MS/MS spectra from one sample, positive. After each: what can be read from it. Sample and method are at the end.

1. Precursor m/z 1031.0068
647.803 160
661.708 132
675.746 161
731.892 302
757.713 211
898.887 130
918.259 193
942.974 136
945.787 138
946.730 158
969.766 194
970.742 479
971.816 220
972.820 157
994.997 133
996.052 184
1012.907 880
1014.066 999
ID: Tentative composition C67H132NO5+. Eluted at 4548 s.

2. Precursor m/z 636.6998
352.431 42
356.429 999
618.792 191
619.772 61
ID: Tentative composition C43H90NO+. A better scan would help confirm this. Some main peaks are unassigned, so the spectrum may be mixed. Eluted at 4489 s.

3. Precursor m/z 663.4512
439.204 132 C26H32O4P+
495.266 999 C30H40O4P+
551.328 710 C34H48O4P+
607.391 207 C38H56O4P+
ID: Tentatively Tris(2,4-di-tert-butylphenyl)phosphate, CC(C)(C)c1ccc(OP(=O)(Oc2ccc(C(C)(C)C)cc2C(C)(C)C)Oc2ccc(C(C)(C)C)cc2C(C)(C)C)c(C(C)(C)C)c1 (C42H63O4P, [M+H]+). Class: Organic phosphoric acids and derivatives. Eluted at 4499 s.
Chance of each structure for C42H63O4P [M+H]+: Tris(2,4-di-tert-butylphenyl)phosphate, CC(C)(C)c1ccc(OP(=O)(Oc2ccc(C(C)(C)C)cc2C(C)(C)C)Oc2ccc(C(C)(C)C)cc2C(C)(C)C)c(C(C)(C)C)c1 54% | tris(3,5-ditert-butylphenyl) phosphate, CC(C)(C)c1cc(OP(=O)(Oc2cc(C(C)(C)C)cc(C(C)(C)C)c2)Oc2cc(C(C)(C)C)cc(C(C)(C)C)c2)cc(C(C)(C)C)c1 4% | none of these 42%

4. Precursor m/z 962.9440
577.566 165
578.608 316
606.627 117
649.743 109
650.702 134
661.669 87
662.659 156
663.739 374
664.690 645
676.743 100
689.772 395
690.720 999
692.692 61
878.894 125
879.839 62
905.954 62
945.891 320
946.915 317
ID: Tentative composition C62H124NO5+. A better scan would help confirm this. Eluted at 4501 s.

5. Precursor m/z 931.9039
95.085 214 C7H11+
97.101 516 C7H13+
103.075 70 C5H11O2+
109.101 205 C8H13+
111.117 272 C8H15+
121.101 70 C9H13+
123.117 137 C9H15+
125.133 113 C9H17+
135.118 67 C10H15+
137.133 79 C10H17+
257.248 756 C16H33O2+
265.253 133 C18H33O+
285.279 999 C18H37O2+
369.374 159 C24H49O2+
604.535 88
631.562 77
632.570 145
675.662 121
ID: Tentative composition C61H119O5+. Eluted at 4484 s.

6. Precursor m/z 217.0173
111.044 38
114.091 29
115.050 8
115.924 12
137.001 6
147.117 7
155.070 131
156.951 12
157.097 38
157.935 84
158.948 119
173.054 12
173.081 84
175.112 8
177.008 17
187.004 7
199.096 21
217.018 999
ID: Unknown. Eluted at 4565 s.

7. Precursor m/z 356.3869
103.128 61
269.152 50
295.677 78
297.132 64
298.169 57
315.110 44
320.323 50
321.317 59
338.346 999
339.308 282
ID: Tentative composition C23H50NO+. A better scan would help confirm this. Some main peaks are unassigned, so the spectrum may be mixed. Eluted at 4541 s.

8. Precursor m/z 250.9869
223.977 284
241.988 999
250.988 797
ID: Likely inorganic or metal-containing ion. Eluted at 4560 s.

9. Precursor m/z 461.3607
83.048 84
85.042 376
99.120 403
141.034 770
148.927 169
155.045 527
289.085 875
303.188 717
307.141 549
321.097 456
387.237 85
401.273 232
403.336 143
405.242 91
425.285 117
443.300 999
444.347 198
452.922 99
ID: Tentative composition C29H49O4+. Some main peaks are unassigned, so the spectrum may be mixed. Eluted at 4514 s.

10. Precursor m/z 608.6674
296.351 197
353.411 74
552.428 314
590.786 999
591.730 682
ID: Likely inorganic or metal-containing ion. Eluted at 4555 s.

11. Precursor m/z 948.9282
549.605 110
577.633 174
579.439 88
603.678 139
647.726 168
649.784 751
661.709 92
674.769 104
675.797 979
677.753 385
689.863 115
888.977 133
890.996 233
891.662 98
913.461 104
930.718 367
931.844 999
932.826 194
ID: Tentative composition C61H122NO5+. Eluted at 4503 s.

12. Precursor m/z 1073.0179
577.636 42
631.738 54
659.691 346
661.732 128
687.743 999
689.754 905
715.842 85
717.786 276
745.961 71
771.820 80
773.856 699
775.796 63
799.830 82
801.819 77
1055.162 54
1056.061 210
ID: Tentative composition C69H134NO6+. Eluted at 4523 s.

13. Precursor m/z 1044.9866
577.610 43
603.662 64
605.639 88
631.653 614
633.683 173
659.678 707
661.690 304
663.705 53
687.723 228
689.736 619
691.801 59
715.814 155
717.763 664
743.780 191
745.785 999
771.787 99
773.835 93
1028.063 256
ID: Tentative composition C67H130NO6+. A better scan would help confirm this. Eluted at 4486 s.

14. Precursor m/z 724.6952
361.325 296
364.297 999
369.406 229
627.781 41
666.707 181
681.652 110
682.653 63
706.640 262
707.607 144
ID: Tentative composition C49H90NO2+. A better scan would help confirm this. Eluted at 4491 s.

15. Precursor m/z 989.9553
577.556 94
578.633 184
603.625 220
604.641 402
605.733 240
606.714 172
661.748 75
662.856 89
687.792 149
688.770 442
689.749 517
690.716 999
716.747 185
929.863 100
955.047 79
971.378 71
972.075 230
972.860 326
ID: Tentative composition C63H125N2O5+. This ion alone may not settle the call. Eluted at 4484 s.

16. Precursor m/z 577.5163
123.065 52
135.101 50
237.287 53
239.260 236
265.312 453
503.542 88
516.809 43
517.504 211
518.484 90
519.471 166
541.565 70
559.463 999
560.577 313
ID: Ion formula C37H69O4+; adduct and structure open. A better scan would help confirm this. Some main peaks are unassigned, so the spectrum may be mixed. Eluted at 4495 s.

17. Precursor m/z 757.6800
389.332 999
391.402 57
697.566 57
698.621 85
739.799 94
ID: Tentative composition C51H90NaO2+. A better scan would help confirm this. Some main peaks are unassigned, so the spectrum may be mixed. Eluted at 4546 s.

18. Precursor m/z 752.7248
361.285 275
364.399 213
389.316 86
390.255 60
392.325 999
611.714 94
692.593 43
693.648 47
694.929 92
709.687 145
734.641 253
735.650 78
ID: Tentative composition C51H94NO2+. Some main peaks are unassigned, so the spectrum may be mixed. Eluted at 4544 s.

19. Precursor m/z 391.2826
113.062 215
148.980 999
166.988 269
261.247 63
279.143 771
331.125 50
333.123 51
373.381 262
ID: Tentative composition C24H39O4+. A better scan would help confirm this. Some main peaks are unassigned, so the spectrum may be mixed. Eluted at 4553 s.

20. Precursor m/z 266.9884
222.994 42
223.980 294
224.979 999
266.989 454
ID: Likely inorganic or metal-containing ion. Eluted at 4506 s.

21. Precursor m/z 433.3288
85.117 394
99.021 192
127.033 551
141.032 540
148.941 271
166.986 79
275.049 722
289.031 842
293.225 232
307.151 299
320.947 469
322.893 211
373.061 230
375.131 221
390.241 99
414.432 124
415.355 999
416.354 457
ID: Tentative composition C27H45O4+. A better scan would help confirm this. Some main peaks are unassigned, so the spectrum may be mixed. Eluted at 4557 s.

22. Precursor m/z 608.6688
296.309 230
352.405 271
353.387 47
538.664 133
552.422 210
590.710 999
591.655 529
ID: Likely inorganic or metal-containing ion. Eluted at 4494 s.

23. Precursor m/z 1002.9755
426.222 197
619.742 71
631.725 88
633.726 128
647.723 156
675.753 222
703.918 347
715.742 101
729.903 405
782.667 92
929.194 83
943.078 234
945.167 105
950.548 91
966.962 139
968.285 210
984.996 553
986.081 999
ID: Tentative composition C65H128NO5+. A better scan would help confirm this. Eluted at 4509 s.

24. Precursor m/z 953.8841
97.101 6 C7H13+
647.634 7
649.650 19 C43H85O3+
650.654 9
669.615 6 C43H82NaO3+
671.632 13
675.666 13
676.668 6
697.649 11 C45H86NaO3+
698.653 5
953.887 999 C61H118NaO5+ (precursor)
ID: Tentative composition C61H118NaO5+. Eluted at 4480 s.

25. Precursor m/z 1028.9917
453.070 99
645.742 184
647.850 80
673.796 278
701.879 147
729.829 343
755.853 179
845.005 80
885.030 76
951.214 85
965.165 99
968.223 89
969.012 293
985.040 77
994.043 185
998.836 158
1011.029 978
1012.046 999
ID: Tentative composition C67H130NO5+. A better scan would help confirm this. Eluted at 4510 s.

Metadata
Source: Homo sapiens
Instrument: LTQ Orbitrap Velos
Preparation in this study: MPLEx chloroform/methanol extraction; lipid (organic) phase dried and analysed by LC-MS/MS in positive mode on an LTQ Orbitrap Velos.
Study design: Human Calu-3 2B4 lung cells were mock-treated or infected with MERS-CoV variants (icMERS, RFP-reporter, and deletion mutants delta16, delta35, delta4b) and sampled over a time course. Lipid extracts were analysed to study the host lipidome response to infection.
Material: Calu-3 2B4 cells
Time: 12 hours
Method: lipidomics, positive mode
Treatment: MERS-CoV delta4b mutant infection
Project: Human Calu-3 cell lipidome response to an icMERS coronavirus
